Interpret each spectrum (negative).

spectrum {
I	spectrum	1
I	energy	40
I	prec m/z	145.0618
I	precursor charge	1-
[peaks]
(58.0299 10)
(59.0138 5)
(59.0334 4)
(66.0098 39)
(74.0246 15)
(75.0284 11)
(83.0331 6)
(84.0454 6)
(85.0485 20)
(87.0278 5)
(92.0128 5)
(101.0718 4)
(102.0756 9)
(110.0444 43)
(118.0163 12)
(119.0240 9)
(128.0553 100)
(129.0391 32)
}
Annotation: Ion C5H9N2O3-, likely [M-H]- of C5H10N2O3; structure open. Some main peaks are unassigned, so the spectrum may be mixed. It comes off at 4.5 min.

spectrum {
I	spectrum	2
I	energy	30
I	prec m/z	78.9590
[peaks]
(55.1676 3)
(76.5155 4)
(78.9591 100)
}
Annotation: Ion formula probably O3P-. May be an in-source fragment. The spectrum may be mixed. It comes off at 4.6 min.

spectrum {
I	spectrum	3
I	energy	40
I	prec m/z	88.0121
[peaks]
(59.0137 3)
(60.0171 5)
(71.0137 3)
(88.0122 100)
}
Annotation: The ion is C3H3O3-. The selected precursor is its M+1 isotope peak. The spectrum may be mixed. It comes off at 4.8 min.

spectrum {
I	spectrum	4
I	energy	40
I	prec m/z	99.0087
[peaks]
(55.0190 4)
(59.0138 8)
(71.0139 100) <C3H3O2- (CO lost)>
(82.9538 5)
(99.0087 39) <C4H3O3- (precursor)>
}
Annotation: Ion C4H3O3-, likely [M-H]- of C4H4O3; structure open. (p = 0.84). It comes off at 4.9 min.

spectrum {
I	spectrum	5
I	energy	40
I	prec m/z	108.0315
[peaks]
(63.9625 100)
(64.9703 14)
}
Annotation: Ion formula probably C3H2N5-. May be an in-source fragment. Some main peaks are unassigned, so the spectrum may be mixed. The spectrum may be mixed. It comes off at 4.3 min.

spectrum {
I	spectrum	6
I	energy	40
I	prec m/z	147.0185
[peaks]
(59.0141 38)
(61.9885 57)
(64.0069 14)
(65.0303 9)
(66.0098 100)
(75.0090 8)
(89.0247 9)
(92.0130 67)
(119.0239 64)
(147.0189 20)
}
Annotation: Mass differences fit CO to 119.0239. Small ions: 89.0247 C3H5O3-, 75.0090 C2H3O3-. The spectrum may be mixed. It comes off at 4.3 min.

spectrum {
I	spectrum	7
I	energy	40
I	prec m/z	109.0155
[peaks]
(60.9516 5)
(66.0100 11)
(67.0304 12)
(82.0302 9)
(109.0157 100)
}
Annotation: Ion formula probably C3HN4O-. May be an in-source fragment. The spectrum may be mixed. It comes off at 4.5 min.

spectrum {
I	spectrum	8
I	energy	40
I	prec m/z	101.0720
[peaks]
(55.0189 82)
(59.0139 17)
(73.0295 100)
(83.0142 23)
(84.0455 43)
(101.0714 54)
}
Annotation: Ion formula probably C4H9N2O-. It comes off at 4.5 min.

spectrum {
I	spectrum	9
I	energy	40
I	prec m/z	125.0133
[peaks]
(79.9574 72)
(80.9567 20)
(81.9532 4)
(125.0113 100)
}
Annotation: Likely inorganic or metal-containing ion. (p = 0.80). It comes off at 4.1 min.

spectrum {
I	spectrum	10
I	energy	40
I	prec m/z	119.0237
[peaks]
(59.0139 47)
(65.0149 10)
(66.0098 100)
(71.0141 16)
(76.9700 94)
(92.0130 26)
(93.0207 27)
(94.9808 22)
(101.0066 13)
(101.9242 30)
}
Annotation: Small ions: 71.0141 C3H3O2-, 59.0139 C2H3O2-. The spectrum may be mixed. It comes off at 4.9 min.

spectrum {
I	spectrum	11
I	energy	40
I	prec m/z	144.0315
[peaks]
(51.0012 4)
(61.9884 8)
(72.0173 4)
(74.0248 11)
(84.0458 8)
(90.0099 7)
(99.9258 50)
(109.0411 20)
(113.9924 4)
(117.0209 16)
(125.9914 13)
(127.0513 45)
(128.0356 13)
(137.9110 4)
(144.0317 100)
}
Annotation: The ion is C6H2N5-. This scan alone may not settle the call. It comes off at 4.6 min.

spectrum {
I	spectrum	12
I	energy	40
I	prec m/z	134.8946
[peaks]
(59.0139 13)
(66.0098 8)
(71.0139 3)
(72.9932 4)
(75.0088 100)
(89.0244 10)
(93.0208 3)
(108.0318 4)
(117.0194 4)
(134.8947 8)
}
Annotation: No annotation. The spectrum may be mixed. It comes off at 4.6 min.

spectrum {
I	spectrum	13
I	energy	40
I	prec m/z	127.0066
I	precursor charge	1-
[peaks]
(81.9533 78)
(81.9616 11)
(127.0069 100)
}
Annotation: Likely inorganic or metal-containing ion. (p = 0.80). It comes off at 4.0 min.

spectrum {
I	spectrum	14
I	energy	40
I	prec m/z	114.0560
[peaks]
(59.0140 3)
(70.0299 100) <C3H4NO- (C2H4O lost)>
(71.0137 13) <C3H3O2- (C2H5N lost)>
(72.0093 5) <C2H2NO2- (C3H6 lost)>
(87.0090 10)
(96.0290 4)
(114.0560 31) <C5H8NO2- (precursor)>
}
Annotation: Ion C5H8NO2-, likely [M-H]- of C5H9NO2; structure open. (p = 0.89) The spectrum may be mixed. It comes off at 4.6 min.

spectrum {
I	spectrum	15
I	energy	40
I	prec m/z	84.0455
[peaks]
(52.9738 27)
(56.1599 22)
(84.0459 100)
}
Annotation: The ion is C4H6NO-. May be an in-source fragment. It comes off at 4.5 min.

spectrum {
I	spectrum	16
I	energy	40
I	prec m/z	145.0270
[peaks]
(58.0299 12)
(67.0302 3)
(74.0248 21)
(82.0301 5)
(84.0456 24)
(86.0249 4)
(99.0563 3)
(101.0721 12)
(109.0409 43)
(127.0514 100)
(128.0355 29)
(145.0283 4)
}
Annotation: Ion formula probably C5HN6-. This scan alone may not settle the call. Some main peaks are unassigned, so the spectrum may be mixed. The spectrum may be mixed. It comes off at 4.5 min.

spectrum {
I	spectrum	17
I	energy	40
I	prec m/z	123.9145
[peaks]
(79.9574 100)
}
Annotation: Likely inorganic or metal-containing ion. (p = 0.65) The spectrum may be mixed. It comes off at 4.0 min.

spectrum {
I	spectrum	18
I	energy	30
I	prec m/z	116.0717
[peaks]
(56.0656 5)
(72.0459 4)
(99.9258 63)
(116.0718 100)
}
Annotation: The ion is C5H10NO2-. This scan alone may not settle the call. It comes off at 5.0 min.

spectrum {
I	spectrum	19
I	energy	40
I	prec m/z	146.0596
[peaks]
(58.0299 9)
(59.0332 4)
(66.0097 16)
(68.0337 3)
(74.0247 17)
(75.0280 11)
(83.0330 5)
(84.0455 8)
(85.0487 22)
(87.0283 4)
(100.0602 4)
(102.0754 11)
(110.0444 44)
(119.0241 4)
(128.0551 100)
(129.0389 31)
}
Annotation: Small ions: 84.0455 C4H6NO-, 58.0299 C2H4NO-. The spectrum may be mixed. It comes off at 4.5 min.

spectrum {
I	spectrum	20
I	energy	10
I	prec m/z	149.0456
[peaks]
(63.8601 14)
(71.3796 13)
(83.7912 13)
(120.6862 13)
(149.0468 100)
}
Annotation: The ion is C5H9O5-. This scan alone may not settle the call. The spectrum may be mixed. It comes off at 4.6 min.

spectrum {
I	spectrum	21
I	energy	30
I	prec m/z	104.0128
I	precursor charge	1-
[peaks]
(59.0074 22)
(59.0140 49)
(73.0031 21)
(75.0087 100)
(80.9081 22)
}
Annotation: Small ions: 75.0087 C2H3O3-, 59.0140 C2H3O2-. It comes off at 4.3 min.

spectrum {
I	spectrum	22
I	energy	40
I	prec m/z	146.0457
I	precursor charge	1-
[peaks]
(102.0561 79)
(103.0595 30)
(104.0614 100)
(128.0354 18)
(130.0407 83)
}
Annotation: The ion is C5H8NO4-. Some main peaks are unassigned, so the spectrum may be mixed. It comes off at 5.3 min.

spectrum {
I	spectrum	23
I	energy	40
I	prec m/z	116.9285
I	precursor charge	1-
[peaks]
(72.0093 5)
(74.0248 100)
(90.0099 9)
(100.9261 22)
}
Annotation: No annotation. It comes off at 4.7 min.

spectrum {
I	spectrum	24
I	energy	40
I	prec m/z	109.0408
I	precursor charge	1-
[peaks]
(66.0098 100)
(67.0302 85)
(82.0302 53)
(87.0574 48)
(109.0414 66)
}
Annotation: Ion C5H5N2O-, likely [M-H]- of C5H6N2O; structure open. It comes off at 4.5 min.

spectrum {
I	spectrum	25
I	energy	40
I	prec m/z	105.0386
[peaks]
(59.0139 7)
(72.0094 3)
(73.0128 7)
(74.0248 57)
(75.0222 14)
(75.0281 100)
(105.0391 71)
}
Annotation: The ion is C3H6NO3-. The selected precursor is its M+1 isotope peak. It comes off at 4.8 min.

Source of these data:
MS platform: Thermo Orbitrap Exploris 120
Run type: pooled QC
Run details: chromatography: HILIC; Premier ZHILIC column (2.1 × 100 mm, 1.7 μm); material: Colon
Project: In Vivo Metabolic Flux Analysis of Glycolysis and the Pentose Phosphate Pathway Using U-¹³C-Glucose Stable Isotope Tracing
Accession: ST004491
